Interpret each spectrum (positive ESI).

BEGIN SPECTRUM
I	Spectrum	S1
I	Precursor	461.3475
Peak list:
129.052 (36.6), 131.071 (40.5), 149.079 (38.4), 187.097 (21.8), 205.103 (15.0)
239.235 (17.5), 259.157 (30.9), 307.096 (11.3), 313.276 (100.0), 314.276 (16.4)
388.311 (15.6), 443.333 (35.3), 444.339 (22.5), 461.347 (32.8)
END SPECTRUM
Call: Ion formula probably C25H49O7+. Estimated probability 0.57. Retention 404 s.
Structure candidates for C25H48O7 [M+H]+, most likely first: bhas#34, CC(CCCCCCCCCCCCCCC(O)CC(=O)O)OC1OC(C)C(O)CC1O, p=0.19; bhos#34, CC1OC(OCCCCCCCCCCCCCCCCC(O)CC(=O)O)C(O)CC1O, p=0.15; CC(CCCCCCCCCCCCCCCC(O)C(=O)O)OC1OC(C)C(O)CC1O, p=0.03; other, p=0.63
Peak formulas, by exact mass: 461.347 C25H49O7+ precursor; 443.333 C25H47O6+ (loss of H2O); 313.276 C19H37O3+ (loss of C6H12O4); 239.235 C16H31O+; 187.097 C9H15O4+; 149.079 C6H13O4+; 131.071 C6H11O3+

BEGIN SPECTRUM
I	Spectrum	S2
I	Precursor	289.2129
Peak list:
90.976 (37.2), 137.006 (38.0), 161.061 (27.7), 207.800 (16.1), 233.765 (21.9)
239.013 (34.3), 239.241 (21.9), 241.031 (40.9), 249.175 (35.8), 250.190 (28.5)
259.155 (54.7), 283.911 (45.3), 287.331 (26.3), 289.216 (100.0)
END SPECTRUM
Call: Ion formula probably C17H30NaO2+. This ion alone may not settle the call. Much of the strong signal is not assigned to this ion. Retention 401 s.

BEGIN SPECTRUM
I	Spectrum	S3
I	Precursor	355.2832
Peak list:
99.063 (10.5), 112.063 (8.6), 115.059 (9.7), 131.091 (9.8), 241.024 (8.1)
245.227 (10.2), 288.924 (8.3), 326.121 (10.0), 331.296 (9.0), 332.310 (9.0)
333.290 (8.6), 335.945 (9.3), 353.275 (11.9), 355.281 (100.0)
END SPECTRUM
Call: Ion formula C21H39O4+; adduct and structure open. A better scan would help confirm this. Retention 439 s.

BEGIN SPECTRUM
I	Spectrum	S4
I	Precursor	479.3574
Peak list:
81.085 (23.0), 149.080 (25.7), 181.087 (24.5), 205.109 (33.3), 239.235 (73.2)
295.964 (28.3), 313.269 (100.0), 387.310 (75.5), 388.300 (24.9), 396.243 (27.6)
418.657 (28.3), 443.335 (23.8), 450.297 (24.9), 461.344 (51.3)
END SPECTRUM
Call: Ion formula C25H51O8+; adduct and structure open. A better scan would help confirm this. Much of the strong signal is not assigned to this ion. Retention 402 s.

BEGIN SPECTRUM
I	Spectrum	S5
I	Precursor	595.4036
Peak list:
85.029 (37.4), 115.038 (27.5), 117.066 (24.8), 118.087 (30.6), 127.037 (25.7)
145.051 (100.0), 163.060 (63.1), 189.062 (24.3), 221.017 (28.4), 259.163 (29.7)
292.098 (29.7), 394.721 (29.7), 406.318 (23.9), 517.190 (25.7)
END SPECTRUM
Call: Low-mass fragments fit 118.087 C5H12NO2+, 85.029 C4H5O2+. Retention 406 s.

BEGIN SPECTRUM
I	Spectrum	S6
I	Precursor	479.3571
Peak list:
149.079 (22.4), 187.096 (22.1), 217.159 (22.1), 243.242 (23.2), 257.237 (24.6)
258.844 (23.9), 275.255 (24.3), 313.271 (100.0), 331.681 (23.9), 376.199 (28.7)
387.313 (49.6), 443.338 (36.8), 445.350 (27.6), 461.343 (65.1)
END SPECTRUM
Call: Ion formula C25H51O8+; adduct and structure open. A better scan would help confirm this. Much of the strong signal is not assigned to this ion. Retention 404 s.

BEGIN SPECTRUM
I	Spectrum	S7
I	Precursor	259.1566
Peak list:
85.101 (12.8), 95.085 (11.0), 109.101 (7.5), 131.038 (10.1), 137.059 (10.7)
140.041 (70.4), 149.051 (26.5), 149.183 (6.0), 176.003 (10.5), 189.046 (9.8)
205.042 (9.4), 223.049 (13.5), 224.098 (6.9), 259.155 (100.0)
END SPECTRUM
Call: Low-mass fragments fit 109.101 C8H13+, 85.101 C6H13+. Retention 403 s.

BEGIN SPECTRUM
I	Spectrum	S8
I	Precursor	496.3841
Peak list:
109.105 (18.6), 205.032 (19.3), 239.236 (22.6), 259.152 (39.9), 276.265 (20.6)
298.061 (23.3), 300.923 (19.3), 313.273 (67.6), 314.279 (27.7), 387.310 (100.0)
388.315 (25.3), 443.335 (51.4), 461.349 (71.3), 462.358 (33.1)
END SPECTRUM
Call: Ion formula C25H54NO8+; adduct and structure open. This ion alone may not settle the call. Retention 401 s.

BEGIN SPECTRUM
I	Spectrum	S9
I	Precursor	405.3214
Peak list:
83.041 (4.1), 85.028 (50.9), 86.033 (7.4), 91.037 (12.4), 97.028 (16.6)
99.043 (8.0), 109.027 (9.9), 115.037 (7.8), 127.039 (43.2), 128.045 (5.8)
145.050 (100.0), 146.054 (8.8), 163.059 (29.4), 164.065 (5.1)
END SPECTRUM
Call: Tentatively 2-hexadecoxy-6-(hydroxymethyl)oxane-3,4,5-triol, CCCCCCCCCCCCCCCCOC1OC(CO)C(O)C(O)C1O or a related isomer (C22H44O6, [M+H]+). Class: Fatty Acyls. Estimated probability 0.50. Retention 409 s.
Structure candidates for C22H44O6 [M+H]+, most likely first: 2-hexadecoxy-6-(hydroxymethyl)oxane-3,4,5-triol, CCCCCCCCCCCCCCCCOC1OC(CO)C(O)C(O)C1O, p=0.49; other, p=0.51
Peak formulas, by exact mass: 163.059 C6H11O5+; 145.050 C6H9O4+; 127.039 C6H7O3+; 99.043 C5H7O2+; 97.028 C5H5O2+; 91.037 C3H7O3+; 85.028 C4H5O2+

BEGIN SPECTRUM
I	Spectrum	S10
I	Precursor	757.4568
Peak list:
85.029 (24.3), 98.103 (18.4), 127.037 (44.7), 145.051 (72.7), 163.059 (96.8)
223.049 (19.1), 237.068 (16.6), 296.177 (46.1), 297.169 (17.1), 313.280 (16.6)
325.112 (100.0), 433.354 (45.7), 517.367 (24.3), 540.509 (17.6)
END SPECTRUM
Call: Precursor loses C12H20O10 to 433.354. Low-mass fragments fit 85.029 C4H5O2+. Retention 391 s.

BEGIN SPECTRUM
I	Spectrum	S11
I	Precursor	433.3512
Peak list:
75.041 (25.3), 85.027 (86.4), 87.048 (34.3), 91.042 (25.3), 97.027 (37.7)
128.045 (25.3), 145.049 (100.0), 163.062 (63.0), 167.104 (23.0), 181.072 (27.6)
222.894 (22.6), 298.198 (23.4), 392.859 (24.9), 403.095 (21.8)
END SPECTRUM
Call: Ion formula probably C24H49O6+. Much of the strong signal is not assigned to this ion. Retention 396 s.

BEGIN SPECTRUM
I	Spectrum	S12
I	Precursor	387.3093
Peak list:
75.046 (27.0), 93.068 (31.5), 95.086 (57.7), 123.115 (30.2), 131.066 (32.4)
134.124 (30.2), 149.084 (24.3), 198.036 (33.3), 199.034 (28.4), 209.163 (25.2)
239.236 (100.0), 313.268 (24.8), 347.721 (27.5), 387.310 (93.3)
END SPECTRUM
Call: Ion formula probably C22H43O5+. May be an in-source fragment. Much of the strong signal is not assigned to this ion. Retention 424 s.

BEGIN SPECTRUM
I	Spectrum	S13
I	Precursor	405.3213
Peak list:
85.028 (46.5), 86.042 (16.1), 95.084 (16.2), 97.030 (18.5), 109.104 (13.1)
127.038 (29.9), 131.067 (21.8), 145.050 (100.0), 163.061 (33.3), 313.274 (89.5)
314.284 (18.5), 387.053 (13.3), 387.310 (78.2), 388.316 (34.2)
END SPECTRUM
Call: Ion formula probably C22H45O6+. Estimated probability 0.72. Retention 424 s.
Structure candidates for C22H44O6 [M+H]+, most likely first: 2-hexadecoxy-6-(hydroxymethyl)oxane-3,4,5-triol, CCCCCCCCCCCCCCCCOC1OC(CO)C(O)C(O)C1O, p=0.29; 2-hexadecan-2-yloxy-6-(hydroxymethyl)oxane-3,4,5-triol, CCCCCCCCCCCCCCC(C)OC1OC(CO)C(O)C(O)C1O, p=0.05; 3-hexadecoxy-6-(hydroxymethyl)oxane-2,4,5-triol, CCCCCCCCCCCCCCCCOC1C(O)OC(CO)C(O)C1O, p=0.04; other, p=0.62
Peak formulas, by exact mass: 387.310 C22H43O5+ (loss of H2O); 313.274 C19H37O3+ (loss of C3H8O3); 163.061 C6H11O5+; 145.050 C6H9O4+; 127.038 C6H7O3+; 97.030 C5H5O2+; 85.028 C4H5O2+

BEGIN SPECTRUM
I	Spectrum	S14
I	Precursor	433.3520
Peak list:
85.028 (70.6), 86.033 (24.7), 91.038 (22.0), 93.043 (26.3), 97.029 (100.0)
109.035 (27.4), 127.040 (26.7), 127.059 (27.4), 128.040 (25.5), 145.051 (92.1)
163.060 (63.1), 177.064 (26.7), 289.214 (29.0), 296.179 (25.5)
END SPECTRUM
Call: Ion formula probably C24H49O6+. Much of the strong signal is not assigned to this ion. Retention 398 s.

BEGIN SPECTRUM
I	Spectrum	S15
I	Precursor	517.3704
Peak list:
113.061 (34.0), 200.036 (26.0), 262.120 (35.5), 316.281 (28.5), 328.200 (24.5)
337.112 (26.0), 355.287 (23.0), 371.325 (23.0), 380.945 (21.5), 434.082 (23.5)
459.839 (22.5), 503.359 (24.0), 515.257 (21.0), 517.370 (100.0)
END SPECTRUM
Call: Ion formula C26H54NaO8+; adduct and structure open. This ion alone may not settle the call. Retention 415 s.

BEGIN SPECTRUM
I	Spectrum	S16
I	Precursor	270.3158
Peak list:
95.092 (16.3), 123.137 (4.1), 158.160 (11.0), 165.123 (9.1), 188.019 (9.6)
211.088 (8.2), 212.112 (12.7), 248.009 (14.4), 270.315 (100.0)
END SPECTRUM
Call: Ion formula probably C18H40N+. Retention 414 s.

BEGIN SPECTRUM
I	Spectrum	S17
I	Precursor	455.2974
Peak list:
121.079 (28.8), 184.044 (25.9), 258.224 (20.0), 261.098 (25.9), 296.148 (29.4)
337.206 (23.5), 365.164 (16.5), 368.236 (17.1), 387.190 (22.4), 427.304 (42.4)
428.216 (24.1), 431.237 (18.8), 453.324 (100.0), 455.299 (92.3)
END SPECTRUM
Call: Ion formula probably C23H44NaO7+. This ion alone may not settle the call. Much of the strong signal is not assigned to this ion. Retention 435 s.

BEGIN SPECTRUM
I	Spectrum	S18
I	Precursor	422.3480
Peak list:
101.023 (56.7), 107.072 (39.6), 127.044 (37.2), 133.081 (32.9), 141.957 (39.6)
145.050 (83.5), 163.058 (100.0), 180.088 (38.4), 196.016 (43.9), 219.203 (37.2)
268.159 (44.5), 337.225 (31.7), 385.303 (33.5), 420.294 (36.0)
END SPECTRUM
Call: Ion formula probably C22H48NO6+. Much of the strong signal is not assigned to this ion. Retention 409 s.

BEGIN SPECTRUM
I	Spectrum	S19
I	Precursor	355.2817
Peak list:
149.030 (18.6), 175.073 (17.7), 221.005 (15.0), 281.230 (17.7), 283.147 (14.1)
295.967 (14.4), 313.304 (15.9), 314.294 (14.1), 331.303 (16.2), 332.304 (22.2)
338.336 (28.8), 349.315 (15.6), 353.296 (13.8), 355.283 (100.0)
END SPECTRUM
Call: Ion formula probably C21H39O4+. A better scan would help confirm this. Much of the strong signal is not assigned to this ion. Retention 440 s.

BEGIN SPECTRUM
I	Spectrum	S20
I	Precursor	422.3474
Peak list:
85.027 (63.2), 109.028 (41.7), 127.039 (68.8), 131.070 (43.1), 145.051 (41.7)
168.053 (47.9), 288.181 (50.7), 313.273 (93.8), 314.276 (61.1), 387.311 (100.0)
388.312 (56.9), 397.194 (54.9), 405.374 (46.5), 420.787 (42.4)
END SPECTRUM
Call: Ion formula probably C22H48NO6+. A better scan would help confirm this. Much of the strong signal is not assigned to this ion. Retention 430 s.

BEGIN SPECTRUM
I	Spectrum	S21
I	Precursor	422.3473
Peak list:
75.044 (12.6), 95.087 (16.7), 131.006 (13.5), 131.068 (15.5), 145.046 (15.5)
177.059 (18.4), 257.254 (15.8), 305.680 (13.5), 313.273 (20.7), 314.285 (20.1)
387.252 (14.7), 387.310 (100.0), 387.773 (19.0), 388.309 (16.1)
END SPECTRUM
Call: Ion formula probably C22H48NO6+. Retention 422 s.

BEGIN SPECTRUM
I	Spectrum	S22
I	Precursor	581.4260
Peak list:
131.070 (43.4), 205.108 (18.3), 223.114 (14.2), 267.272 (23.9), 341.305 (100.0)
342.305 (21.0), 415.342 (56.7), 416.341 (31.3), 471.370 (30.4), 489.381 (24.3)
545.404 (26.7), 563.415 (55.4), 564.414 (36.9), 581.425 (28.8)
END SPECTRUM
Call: Ion formula probably C30H61O10+. Estimated probability 0.57. Retention 431 s.
Structure candidates for C30H60O10 [M+H]+, most likely first: CCCCCCCCCCCCCCCCCC(=O)OCC(O)COCC(O)COCC(O)COCC(O)CO, p=0.33; CCCCCCCCCCCCCCCCCC(=O)OCC(COCC(O)CO)OCC(CO)OCC(O)CO, p=0.09; CC(C)CCCCCCCCCCCCCCC(=O)OCC(O)COCC(O)COCC(O)COCC(O)CO, p=0.07; other, p=0.51
Peak formulas, by exact mass: 581.425 C30H61O10+ precursor; 563.415 C30H59O9+ (loss of H2O); 545.404 C30H57O8+ (loss of 2 H2O); 489.381 C27H53O7+ (loss of C3H8O3); 471.370 C27H51O6+ (loss of C3H10O4); 415.342 C24H47O5+ (loss of C6H14O5); 341.305 C21H41O3+; 205.108 C9H17O5+; 131.070 C6H11O3+

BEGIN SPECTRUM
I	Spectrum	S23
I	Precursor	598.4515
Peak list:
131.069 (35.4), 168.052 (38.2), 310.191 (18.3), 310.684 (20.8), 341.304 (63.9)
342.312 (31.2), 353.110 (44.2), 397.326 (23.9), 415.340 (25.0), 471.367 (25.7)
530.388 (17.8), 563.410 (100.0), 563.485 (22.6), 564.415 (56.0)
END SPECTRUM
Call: Precursor loses H2O + NH3 to 563.410, C5H8 to 530.388. Retention 437 s.

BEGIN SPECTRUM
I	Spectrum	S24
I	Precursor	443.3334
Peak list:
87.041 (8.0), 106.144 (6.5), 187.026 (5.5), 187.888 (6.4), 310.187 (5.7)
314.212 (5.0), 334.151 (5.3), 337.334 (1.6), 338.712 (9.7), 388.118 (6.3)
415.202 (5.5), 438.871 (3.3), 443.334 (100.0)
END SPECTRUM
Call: Ion formula probably C23H48NaO6+. This ion alone may not settle the call. Retention 437 s.

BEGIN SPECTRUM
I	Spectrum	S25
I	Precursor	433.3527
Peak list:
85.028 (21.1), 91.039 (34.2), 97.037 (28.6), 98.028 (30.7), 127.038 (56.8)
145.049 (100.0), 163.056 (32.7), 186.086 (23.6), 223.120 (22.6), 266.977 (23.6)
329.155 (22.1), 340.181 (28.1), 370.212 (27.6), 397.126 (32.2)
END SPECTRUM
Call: Ion formula probably C24H49O6+. A better scan would help confirm this. Much of the strong signal is not assigned to this ion. Retention 402 s.

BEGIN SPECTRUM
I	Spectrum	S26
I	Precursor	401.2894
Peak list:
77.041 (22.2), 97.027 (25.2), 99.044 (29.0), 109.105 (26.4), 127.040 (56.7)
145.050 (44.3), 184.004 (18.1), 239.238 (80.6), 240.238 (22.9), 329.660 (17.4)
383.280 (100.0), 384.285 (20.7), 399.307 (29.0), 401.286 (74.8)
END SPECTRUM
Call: Ion formula probably C22H41O6+. Estimated probability 0.78. Retention 434 s.
Peak formulas, by exact mass: 401.286 C22H41O6+ precursor; 383.280 C22H39O5+ (loss of H2O); 239.238 C16H31O+ (loss of C6H10O5); 145.050 C6H9O4+; 127.040 C6H7O3+; 99.044 C5H7O2+; 97.027 C5H5O2+

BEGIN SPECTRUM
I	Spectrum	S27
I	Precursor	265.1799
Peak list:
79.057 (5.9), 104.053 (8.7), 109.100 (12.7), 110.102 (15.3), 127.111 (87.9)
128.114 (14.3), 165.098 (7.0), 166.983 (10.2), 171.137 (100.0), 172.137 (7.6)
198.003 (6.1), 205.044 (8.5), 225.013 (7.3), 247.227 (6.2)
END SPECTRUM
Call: Ion formula probably C16H25O3+. Estimated probability 0.55. Retention 419 s.
Structure candidates for C16H24O3 [M+H]+, most likely first: 2-phenoxyethyl octanoate, CCCCCCCC(=O)OCCOc1ccccc1, p=0.46; other, p=0.54
Peak formulas, by exact mass: 171.137 C10H19O2+ (loss of C6H6O); 127.111 C8H15O+ (loss of C8H10O2); 109.100 C8H13+ (loss of C8H12O3)

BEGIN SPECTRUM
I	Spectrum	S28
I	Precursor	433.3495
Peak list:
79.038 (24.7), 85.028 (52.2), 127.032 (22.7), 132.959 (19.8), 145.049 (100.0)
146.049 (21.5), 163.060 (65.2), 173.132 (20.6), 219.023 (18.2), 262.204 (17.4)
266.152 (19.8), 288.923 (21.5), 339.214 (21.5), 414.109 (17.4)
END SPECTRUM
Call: Ion formula probably C24H49O6+. A better scan would help confirm this. Estimated probability 0.76. Retention 404 s.
Structure candidates for C24H48O6 [M+H]+, most likely first: Octadecyl D-glucoside, CCCCCCCCCCCCCCCCCCOC1OC(CO)C(O)C(O)C1O, p=0.11; other, p=0.89
Peak formulas, by exact mass: 173.132 C13H17+; 163.060 C6H11O5+; 145.049 C6H9O4+; 85.028 C4H5O2+; 79.038 C2H7O3+

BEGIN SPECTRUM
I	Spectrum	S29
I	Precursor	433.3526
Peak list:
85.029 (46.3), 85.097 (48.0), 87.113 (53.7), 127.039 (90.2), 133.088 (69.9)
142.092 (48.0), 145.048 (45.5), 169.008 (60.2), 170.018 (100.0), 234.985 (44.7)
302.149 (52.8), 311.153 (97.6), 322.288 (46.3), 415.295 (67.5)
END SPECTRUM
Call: Ion formula probably C24H49O6+. A better scan would help confirm this. Much of the strong signal is not assigned to this ion. Retention 407 s.

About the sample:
Source given for the study: Homo sapiens
Mass spectrometer: maXis
Sample: method: UPLC-Q-TOF maXis positive mode; material: personal beauty product
Dataset: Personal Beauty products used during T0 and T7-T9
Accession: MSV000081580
